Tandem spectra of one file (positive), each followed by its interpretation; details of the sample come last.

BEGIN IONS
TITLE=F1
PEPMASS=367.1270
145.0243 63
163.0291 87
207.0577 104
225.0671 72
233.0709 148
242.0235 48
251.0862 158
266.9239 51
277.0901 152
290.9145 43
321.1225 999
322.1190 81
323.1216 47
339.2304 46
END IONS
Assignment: Best ion formula, uncertain: C20H19N2O5+. A better scan would help confirm this. RT 127 s.
Peaks:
  321.1225 C19H17N2O3+ loss of CH2O2
  233.0709 C15H9N2O+ loss of C5H10O4
  145.0243 C4H5N2O4+

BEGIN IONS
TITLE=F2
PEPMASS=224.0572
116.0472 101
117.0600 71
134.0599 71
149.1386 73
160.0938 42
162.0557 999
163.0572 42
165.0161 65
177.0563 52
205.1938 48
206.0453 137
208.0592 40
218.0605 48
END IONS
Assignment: Precursor loses H2O to 206.0453. RT 34 s.

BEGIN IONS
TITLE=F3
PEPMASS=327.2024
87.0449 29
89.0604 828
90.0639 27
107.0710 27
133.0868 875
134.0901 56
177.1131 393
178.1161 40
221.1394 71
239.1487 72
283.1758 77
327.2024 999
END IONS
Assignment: Ion formula C14H31O8+; adduct and structure open. A better scan would help confirm this. RT 140 s.

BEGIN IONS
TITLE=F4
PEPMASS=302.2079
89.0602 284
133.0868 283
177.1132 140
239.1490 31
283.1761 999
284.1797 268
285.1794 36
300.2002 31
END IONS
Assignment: Reads as magnesium adduct ion (MgC16H31O2Na+). RT 127 s.

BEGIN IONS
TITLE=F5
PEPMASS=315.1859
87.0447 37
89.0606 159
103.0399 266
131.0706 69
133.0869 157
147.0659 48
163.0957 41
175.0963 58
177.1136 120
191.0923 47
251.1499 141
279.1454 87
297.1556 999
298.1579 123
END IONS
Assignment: Reads as magnesium adduct ion (MgC15H31O3S+). RT 129 s.

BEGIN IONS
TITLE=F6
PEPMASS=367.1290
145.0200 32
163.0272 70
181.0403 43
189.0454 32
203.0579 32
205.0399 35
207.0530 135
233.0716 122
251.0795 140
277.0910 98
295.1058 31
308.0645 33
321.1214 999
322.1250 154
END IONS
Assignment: Best ion formula, uncertain: C20H19N2O5+. A better scan would help confirm this. RT 128 s.
Peaks:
  321.1214 C19H17N2O3+ loss of CH2O2
  251.0795 C15H11N2O2+ loss of C5H8O3
  233.0716 C15H9N2O+ loss of C5H10O4
  207.0530 C10H9NO4+•

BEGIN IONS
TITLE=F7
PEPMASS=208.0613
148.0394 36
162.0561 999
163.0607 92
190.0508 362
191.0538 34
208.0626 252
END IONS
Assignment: Ion formula C10H10NO4+; adduct and structure open. A better scan would help confirm this. RT 121 s.

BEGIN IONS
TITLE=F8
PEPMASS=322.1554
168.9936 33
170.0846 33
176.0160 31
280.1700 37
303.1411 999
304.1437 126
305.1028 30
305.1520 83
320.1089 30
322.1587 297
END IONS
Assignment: Best ion formula, uncertain: C19H20N3O2+. A better scan would help confirm this. RT 118 s.

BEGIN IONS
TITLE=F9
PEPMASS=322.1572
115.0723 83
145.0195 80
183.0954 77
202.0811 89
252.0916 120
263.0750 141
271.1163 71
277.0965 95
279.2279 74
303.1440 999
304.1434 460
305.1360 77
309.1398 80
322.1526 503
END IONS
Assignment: Best ion formula, uncertain: C19H20N3O2+. RT 115 s.

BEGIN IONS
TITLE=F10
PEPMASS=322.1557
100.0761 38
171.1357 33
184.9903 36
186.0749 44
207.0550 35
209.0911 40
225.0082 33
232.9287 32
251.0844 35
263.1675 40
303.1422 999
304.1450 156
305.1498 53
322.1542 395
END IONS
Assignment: Best ion formula, uncertain: C19H20N3O2+. A better scan would help confirm this. RT 118 s.

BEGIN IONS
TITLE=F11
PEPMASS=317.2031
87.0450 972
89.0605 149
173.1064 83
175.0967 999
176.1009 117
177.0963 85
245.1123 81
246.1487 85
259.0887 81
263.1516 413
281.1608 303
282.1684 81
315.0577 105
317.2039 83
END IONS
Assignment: Small ions: 173.1064 C11H13N2+, 89.0605 C4H9O2+. RT 117 s.

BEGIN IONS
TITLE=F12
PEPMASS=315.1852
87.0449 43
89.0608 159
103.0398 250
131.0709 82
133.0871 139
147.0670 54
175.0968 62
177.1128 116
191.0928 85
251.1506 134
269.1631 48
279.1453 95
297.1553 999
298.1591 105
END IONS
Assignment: Reads as magnesium adduct ion (MgC15H31O3S+). RT 130 s.

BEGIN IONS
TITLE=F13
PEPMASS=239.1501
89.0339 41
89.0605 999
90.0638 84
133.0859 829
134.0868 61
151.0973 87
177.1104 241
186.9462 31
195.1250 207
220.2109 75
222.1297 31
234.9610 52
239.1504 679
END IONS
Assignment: Small ions: 89.0605 C4H9O2+. Ranked ion formulas (unconfirmed): C10H23O6+ 0.10. RT 103 s.

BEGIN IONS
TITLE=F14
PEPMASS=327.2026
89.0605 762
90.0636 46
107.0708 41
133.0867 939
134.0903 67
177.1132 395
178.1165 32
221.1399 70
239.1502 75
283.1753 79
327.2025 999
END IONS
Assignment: Ion formula C14H31O8+; adduct and structure open. A better scan would help confirm this. RT 141 s.

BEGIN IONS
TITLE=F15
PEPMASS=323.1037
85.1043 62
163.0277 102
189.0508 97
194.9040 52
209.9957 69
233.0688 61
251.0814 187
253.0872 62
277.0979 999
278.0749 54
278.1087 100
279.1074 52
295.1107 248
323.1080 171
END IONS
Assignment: Best ion formula, uncertain: C18H15N2O4+. A better scan would help confirm this. RT 104 s.
Peaks:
  277.0979 C17H13N2O2+ loss of CH2O2
  251.0814 C15H11N2O2+ loss of C3H4O2

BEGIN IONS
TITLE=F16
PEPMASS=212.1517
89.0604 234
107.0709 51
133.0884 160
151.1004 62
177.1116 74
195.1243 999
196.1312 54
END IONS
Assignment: Precursor loses NH3 to 195.1243. Small ions: 107.0709 C4H11O3+. RT 52 s.

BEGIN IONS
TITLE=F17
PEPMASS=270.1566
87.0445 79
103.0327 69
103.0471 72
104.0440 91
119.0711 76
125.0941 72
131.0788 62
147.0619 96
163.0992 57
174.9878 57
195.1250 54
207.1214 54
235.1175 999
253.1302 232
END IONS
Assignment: Precursor loses NH3 to 253.1302. RT 91 s.

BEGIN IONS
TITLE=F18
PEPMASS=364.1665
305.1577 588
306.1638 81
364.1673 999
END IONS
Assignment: Best ion formula, uncertain: C21H22N3O3+. A better scan would help confirm this. RT 142 s.

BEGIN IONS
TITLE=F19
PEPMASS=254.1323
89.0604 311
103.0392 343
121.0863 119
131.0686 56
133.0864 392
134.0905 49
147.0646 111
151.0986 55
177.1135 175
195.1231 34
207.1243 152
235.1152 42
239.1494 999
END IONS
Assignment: Not annotated. RT 106 s.

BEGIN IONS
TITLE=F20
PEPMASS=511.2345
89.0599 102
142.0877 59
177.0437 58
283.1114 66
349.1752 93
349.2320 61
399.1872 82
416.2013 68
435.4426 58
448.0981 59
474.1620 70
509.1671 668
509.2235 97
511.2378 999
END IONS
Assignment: Best ion formula, uncertain: C20H40NaO13+. This ion alone may not settle the call. RT 135 s.

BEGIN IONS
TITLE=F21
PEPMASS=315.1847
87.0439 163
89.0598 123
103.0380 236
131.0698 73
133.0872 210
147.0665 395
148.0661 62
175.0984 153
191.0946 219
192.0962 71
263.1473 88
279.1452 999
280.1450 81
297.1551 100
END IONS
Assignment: Small ions: 103.0380 C4H7O3+, 89.0598 C4H9O2+, 87.0439 C4H7O2+. RT 124 s.

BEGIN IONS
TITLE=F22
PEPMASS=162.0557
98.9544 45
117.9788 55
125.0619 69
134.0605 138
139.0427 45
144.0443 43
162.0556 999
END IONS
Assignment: Best ion formula, uncertain: C9H8NO2+. A better scan would help confirm this. RT 33 s.

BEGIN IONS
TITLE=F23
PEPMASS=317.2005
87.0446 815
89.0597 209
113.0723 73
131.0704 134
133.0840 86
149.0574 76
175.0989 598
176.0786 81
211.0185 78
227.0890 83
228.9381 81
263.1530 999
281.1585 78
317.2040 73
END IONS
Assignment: Small ions: 89.0597 C4H9O2+, 87.0446 C4H7O2+. RT 116 s.

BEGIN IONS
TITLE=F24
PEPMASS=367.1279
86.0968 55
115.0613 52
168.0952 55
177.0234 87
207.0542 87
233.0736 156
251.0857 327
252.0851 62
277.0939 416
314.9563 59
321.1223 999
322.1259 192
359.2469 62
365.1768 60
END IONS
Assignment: Likely formula C18H17F3N2O3 ([M+H]+, ion C18H18F3N2O3+). A better scan would help confirm this. RT 129 s.
Peaks:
  321.1223 C17H16F3N2O+ loss of CH2O2
  277.0939 C15H12F3N2+ loss of C3H6O3
  252.0851 C10H13F3NO3+ loss of C8H5N
  251.0857 C17H12FO+ loss of CH6F2N2O2
  233.0736 C9H11F2N2O3+ loss of C9H7F
  86.0968 C5H12N+
Structure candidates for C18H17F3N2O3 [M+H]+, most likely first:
  Ridogrel, O=C(O)CCCCON=C(c1cccnc1)c1cccc(C(F)(F)F)c1, p=25%
  something else, p=75%

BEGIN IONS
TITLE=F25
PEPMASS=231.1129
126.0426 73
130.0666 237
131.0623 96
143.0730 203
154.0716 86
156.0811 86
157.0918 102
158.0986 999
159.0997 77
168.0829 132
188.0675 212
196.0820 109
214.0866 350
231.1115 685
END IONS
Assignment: Ion formula C13H15N2O2+; adduct and structure open. A better scan would help confirm this. RT 129 s.

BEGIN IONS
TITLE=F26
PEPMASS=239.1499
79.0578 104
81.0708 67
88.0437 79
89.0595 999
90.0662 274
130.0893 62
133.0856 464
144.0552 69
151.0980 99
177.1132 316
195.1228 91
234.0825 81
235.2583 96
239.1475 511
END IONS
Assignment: [M+H]+ of C10H22O6, probably pentaethylene glycol, OCCOCCOCCOCCOCCO. Likely class: Organooxygen compounds. A better scan would help confirm this. RT 102 s.
Peaks:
  239.1475 precursor
  195.1228 C8H19O5+ loss of C2H4O
  89.0595 C4H9O2+ (*CCOCCO)
Structure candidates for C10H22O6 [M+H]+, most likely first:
  pentaethylene glycol, OCCOCCOCCOCCOCCO, p=86%
  something else, p=14%

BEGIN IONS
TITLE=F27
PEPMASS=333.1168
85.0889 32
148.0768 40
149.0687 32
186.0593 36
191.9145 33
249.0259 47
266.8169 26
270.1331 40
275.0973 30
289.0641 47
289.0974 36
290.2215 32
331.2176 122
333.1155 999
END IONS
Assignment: Best ion formula, uncertain: C12H22NaO9+. A better scan would help confirm this. RT 126 s.

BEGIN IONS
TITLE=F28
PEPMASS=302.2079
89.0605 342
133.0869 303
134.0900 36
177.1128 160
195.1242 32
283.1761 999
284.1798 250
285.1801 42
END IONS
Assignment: Reads as magnesium adduct ion (MgC16H31O2Na+). RT 128 s.

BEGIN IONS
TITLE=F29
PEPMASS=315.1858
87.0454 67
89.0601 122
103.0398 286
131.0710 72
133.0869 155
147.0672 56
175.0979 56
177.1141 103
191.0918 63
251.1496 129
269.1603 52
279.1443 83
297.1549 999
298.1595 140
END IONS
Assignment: Reads as magnesium adduct ion (MgC15H31O3S+). RT 128 s.

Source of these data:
Organism: Homo sapiens
Instrument: maXis impact HD
Sample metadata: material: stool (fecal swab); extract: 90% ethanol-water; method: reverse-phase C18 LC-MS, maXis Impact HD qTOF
Project: American Gut Phase 1 - Metabolomics
